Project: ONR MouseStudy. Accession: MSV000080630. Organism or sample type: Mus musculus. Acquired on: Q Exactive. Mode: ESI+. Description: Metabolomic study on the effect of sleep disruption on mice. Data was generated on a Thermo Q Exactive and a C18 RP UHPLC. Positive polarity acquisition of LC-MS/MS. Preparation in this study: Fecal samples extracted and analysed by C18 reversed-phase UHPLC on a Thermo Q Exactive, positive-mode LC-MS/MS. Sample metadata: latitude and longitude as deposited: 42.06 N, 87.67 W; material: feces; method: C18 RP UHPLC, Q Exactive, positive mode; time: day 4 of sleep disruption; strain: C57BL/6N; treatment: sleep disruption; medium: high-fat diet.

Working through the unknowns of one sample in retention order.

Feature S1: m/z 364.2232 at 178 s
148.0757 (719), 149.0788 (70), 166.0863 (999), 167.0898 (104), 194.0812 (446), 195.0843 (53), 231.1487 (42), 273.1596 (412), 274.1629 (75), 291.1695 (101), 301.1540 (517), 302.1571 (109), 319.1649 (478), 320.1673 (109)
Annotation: Losses from the precursor: C2H7N to 319.1649, C3H9NO2 to 273.1596. Ranked ion formulas (unconfirmed): C19H30N3O4+ 0.37.

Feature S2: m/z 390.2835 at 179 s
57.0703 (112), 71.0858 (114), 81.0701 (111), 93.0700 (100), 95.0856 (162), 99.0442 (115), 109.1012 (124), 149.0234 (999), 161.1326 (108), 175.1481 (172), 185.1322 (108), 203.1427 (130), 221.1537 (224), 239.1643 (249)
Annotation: Ion formula probably C20H40NO6+. This scan alone may not settle the call.
Fragment ions: 203.1427 = C14H19O+ | 185.1322 = C14H17+ | 175.1481 = C13H19+ | 161.1326 = C12H17+ | 149.0234 = C8H5O3+ | 109.1012 = C8H13+ | 99.0442 = C5H7O2+ | 95.0856 = C7H11+ | 93.0700 = C7H9+ | 81.0701 = C6H9+ | 71.0858 = C5H11+ | 57.0703 = C4H9+

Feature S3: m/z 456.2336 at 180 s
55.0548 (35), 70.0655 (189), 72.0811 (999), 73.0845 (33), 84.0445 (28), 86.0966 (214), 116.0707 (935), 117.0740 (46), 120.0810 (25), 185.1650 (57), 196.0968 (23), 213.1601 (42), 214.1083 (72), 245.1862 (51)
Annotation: Fragments with one fitting formula: 116.0707 C5H10NO2+, 86.0966 C5H12N+, 72.0811 C4H10N+, 70.0655 C4H8N+. Ranked ion formulas (unconfirmed): C21H34N3O8+ 0.29.
